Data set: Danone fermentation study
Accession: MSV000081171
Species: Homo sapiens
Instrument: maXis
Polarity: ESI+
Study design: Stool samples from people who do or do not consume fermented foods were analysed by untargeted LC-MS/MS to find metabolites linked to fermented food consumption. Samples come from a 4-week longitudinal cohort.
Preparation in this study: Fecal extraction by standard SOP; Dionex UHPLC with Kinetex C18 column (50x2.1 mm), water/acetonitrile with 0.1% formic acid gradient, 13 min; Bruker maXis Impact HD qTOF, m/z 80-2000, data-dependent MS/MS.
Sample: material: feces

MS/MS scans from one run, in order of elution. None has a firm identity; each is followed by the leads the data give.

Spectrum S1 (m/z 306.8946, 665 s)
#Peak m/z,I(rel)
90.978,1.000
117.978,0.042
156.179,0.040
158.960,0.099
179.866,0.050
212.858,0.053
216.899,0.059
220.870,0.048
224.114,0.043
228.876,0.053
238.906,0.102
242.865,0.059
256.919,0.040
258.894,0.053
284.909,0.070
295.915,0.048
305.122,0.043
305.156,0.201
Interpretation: Reads as inorganic or metal-containing ion. This scan alone may not settle the call. Confidence 0.78.

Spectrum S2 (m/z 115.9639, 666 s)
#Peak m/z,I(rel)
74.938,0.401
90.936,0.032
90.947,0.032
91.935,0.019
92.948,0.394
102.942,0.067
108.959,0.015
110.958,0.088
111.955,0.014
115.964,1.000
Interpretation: Reads as inorganic or metal-containing ion. Confidence 0.80.

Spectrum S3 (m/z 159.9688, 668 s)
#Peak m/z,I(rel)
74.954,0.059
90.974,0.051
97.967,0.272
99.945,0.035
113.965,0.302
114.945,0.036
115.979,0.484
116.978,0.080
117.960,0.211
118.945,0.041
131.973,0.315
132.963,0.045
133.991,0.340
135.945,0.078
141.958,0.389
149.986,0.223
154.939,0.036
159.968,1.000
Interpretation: Reads as inorganic or metal-containing ion. Confidence 0.80.

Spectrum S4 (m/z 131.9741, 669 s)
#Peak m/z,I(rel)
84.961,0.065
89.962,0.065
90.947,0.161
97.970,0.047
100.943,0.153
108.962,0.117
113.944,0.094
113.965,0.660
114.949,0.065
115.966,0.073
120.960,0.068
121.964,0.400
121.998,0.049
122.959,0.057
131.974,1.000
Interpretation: Reads as inorganic or metal-containing ion. Confidence 0.80.

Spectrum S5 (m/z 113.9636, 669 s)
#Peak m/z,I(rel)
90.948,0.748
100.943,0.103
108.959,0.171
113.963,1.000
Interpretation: Likely iron adduct ion: FeC2H4NO+. Confidence 0.96.

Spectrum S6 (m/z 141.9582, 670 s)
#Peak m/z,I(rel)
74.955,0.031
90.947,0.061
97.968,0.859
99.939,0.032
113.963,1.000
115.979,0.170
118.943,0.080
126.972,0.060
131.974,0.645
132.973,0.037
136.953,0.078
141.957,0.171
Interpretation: Reads as inorganic or metal-containing ion. Confidence 0.80.

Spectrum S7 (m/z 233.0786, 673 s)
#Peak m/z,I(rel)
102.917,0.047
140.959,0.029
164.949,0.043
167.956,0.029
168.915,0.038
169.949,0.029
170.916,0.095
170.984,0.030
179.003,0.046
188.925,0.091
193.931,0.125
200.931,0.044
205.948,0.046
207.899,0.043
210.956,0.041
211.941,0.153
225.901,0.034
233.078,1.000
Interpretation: Best ion formula, uncertain: C11H14NaO4+. Another ion of the same compound would help confirm this.

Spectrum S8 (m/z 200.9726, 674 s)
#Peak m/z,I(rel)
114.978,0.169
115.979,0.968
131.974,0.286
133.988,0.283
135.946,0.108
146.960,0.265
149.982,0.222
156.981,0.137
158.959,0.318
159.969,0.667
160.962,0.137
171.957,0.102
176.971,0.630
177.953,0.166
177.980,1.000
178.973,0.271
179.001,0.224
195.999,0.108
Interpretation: Reads as inorganic or metal-containing ion. Confidence 0.65.

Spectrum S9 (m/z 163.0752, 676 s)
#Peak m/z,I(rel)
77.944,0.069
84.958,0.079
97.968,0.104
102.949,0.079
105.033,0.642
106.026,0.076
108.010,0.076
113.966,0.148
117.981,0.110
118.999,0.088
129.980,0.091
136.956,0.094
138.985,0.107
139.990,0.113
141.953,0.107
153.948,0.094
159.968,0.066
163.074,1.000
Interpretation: Ion C10H11O2+, likely [M+H]+ of C10H10O2; structure open.

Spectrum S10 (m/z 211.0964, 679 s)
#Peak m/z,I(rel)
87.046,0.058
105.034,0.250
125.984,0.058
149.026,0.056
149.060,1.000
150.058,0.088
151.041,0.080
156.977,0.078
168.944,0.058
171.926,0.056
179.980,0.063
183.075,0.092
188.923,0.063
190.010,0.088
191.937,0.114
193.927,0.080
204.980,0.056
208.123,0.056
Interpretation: Tentatively 2-(2-Hydroxyethoxy)ethyl benzoate, O=C(OCCOCCO)c1ccccc1 (C11H14O4, [M+H]+). Confidence 0.56.
Peaks: 105.034 C7H5O+; 149.060 C9H9O2+
Possible structures for C11H14O4 [M+H]+ (probability): 2-(2-Hydroxyethoxy)ethyl benzoate, O=C(OCCOCCO)c1ccccc1, p=0.56; 2-hydroxyethyl 4-ethoxybenzoate, CCOc1ccc(C(=O)OCCO)cc1 (in silico), p=0.03; other, p=0.41

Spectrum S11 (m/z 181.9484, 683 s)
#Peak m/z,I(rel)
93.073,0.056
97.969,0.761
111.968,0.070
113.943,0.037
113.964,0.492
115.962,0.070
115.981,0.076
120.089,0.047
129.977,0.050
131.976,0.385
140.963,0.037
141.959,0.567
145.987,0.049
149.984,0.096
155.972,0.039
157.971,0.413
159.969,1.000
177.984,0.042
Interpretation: Reads as inorganic or metal-containing ion. Confidence 0.80.

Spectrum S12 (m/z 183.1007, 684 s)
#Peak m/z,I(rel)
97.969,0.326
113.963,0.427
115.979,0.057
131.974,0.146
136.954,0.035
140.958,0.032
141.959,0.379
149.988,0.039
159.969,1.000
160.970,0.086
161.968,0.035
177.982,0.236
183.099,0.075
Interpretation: Reads as inorganic or metal-containing ion. Confidence 0.80.

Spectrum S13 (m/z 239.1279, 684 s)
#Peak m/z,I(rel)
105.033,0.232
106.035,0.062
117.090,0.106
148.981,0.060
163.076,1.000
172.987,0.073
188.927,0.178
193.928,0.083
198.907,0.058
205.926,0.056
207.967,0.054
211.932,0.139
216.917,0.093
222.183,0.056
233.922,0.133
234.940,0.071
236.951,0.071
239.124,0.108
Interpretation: Ion C13H19O4+, likely [M+H]+ of C13H18O4; structure open. Confidence 0.85.
Peaks: 105.033 C7H5O+; 117.090 C6H13O2+; 163.076 C10H11O2+
Possible structures for C13H18O4 [M+H]+ (probability): 1-(2-hydroxypropoxy)propan-2-yl benzoate, CC(O)COCC(C)OC(=O)c1ccccc1, p=0.26; 1-(1-hydroxypropan-2-yloxy)propan-2-yl benzoate, CC(CO)OCC(C)OC(=O)c1ccccc1, p=0.06; other, p=0.68

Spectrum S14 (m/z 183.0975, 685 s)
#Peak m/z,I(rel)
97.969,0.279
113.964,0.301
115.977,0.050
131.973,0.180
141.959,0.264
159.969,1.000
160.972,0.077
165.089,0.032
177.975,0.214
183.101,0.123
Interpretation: Reads as inorganic or metal-containing ion. Confidence 0.80.

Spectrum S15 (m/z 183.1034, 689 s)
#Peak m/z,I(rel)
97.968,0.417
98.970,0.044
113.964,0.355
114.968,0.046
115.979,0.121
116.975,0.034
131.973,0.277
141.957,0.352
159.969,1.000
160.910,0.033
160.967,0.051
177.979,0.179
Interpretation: Reads as inorganic or metal-containing ion. Confidence 0.80.

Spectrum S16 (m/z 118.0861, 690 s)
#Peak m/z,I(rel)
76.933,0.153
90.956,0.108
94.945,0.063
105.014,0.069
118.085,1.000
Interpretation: Ion formula C5H12NO2+; adduct and structure open.

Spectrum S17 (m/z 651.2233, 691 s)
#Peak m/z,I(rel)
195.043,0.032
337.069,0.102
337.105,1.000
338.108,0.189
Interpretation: Best ion formula, uncertain: C36H36NaO10+. This scan alone may not settle the call. Confidence 0.73.

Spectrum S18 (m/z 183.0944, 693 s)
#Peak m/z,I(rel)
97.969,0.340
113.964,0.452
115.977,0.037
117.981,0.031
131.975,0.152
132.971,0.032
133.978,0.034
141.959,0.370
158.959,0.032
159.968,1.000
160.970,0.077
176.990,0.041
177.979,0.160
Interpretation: Reads as inorganic or metal-containing ion. Confidence 0.80.

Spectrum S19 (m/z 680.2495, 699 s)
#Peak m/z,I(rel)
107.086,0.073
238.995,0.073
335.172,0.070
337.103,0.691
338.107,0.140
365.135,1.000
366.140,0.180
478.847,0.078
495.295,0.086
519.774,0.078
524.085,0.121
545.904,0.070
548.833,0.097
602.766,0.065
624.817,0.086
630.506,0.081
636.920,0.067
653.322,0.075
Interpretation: Best ion formula, uncertain: C35H35N8O5S+. What was isolated is the M+1 isotope of that ion. Confidence 0.63.

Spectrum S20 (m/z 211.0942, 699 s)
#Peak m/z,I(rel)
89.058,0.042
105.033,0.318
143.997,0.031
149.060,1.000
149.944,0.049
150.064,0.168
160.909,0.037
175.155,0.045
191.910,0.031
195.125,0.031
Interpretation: Best ion formula, uncertain: C9H16NaO4+. This scan alone may not settle the call.

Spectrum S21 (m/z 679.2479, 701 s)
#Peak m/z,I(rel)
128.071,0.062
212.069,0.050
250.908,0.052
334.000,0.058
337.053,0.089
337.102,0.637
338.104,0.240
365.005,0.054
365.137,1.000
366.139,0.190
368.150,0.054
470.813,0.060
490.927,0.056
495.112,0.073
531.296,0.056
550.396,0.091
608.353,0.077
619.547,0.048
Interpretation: Best ion formula, uncertain: C35H35N8O5S+. This scan alone may not settle the call. Confidence 0.68.
Peaks: 128.071 C6H10NO2+; 495.112 C27H19N4O4S+; 531.296 C32H35N8+
Possible structures for C35H34N8O5S [M+H]+ (probability): [C-]#[N+]C(=Cc1cc2c(s1)-c1ccc(N(C)CCOC(=O)NCc3ccc(COc4nc(N)nc5nc[nH]c45)cc3)cc1C2(C)C)C(=O)OC, p=0.19; COC(=O)C(C#N)=Cc1cc2c(s1)-c1ccc(N(C)CCOC(=O)NCc3ccc(COc4nc(N)nc5nc[nH]c45)cc3)cc1C2(C)C, p=0.09; other, p=0.72

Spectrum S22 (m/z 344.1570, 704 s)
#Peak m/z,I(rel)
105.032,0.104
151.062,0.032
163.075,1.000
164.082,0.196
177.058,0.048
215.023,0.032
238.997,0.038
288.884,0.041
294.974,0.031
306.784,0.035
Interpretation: Tentatively Di(propylene glycol) dibenzoate, CC(COCC(C)OC(=O)c1ccccc1)OC(=O)c1ccccc1 (C20H22O5, [M+H]+). What was isolated is the M+1 isotope of that ion. Confidence 0.53.

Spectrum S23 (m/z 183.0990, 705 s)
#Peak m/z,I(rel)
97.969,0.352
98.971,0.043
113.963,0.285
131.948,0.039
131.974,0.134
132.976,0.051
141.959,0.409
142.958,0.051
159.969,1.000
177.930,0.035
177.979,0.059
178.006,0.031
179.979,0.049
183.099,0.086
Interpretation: Reads as inorganic or metal-containing ion. Confidence 0.80.

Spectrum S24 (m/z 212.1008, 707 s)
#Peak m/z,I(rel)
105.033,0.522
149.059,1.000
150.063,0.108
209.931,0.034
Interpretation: [M+H]+ of C11H14O4, probably 2-(2-Hydroxyethoxy)ethyl benzoate, O=C(OCCOCCO)c1ccccc1. What was isolated is the M+1 isotope of that ion. Confidence 0.74.

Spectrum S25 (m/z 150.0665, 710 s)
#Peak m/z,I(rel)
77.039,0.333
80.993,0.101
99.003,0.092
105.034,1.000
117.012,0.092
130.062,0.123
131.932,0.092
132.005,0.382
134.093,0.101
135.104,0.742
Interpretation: Best ion formula, uncertain: C7H8N3O+. This scan alone may not settle the call.
